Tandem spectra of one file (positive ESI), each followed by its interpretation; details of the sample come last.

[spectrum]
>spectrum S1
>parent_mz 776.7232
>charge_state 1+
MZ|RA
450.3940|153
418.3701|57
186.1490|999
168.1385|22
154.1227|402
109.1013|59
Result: Fragments with one fitting formula: 154.1227 C9H16NO+, 109.1013 C8H13+. Observed at 675 s.

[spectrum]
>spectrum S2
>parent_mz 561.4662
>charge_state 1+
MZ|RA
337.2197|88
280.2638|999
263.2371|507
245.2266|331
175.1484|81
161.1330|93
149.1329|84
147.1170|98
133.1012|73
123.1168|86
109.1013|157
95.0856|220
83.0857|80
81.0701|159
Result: Fragments with one fitting formula: 161.1330 C12H17+, 149.1329 C11H17+, 147.1170 C11H15+, 133.1012 C10H13+, 123.1168 C9H15+, 109.1013 C8H13+, 95.0856 C7H11+, 83.0857 C6H11+, 81.0701 C6H9+. Observed at 724 s.

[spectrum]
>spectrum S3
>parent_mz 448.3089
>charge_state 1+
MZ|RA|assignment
403.0557|211|
388.0938|379|
320.2562|999|
315.0833|255|
303.1382|342|
263.2371|347|C18H31O+
245.2266|196|C18H29+
133.1011|239|C10H13+
121.1012|260|C9H13+
109.1012|229|C8H13+
95.0856|314|C7H11+
93.0699|230|C7H9+
83.0857|177|C6H11+
81.0700|249|C6H9+
Result: Best ion formula, uncertain: C23H46NO5S+. Observed at 634 s.

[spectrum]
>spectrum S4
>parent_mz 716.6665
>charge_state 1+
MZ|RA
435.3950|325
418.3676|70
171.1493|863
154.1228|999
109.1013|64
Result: Fragments with one fitting formula: 171.1493 C9H19N2O+, 154.1228 C9H16NO+, 109.1013 C8H13+. Ranked ion formulas (unconfirmed): C45H86N3O3+ (100% of fragment height). Observed at 772 s.

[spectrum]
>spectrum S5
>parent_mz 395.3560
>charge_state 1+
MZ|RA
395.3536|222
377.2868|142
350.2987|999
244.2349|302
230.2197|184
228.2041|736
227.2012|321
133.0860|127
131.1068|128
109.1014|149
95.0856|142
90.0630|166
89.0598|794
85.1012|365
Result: Best ion formula, uncertain: C21H48NO5+. What was isolated is the M+1 isotope of that ion. Observed at 642 s.

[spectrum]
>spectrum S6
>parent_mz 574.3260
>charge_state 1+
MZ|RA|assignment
331.2843|104|C19H39O4+
313.2739|999|C19H37O3+
257.2469|44|C16H33O2+
239.2370|187|C16H31O+
191.0014|21|
125.1326|24|
123.1166|59|C9H15+
111.1169|24|
109.1014|88|C8H13+
97.1013|48|C7H13+
95.0856|150|C7H11+
85.1012|80|C6H13+
83.0857|85|C6H11+
81.0701|83|C6H9+
Result: Tentatively the lipid SQMG 16:0 (C25H48O11S, [M+NH4]+). Observed at 789 s.

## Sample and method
Source given for the study: environmental samples
Mass spectrometer: Q Exactive
Study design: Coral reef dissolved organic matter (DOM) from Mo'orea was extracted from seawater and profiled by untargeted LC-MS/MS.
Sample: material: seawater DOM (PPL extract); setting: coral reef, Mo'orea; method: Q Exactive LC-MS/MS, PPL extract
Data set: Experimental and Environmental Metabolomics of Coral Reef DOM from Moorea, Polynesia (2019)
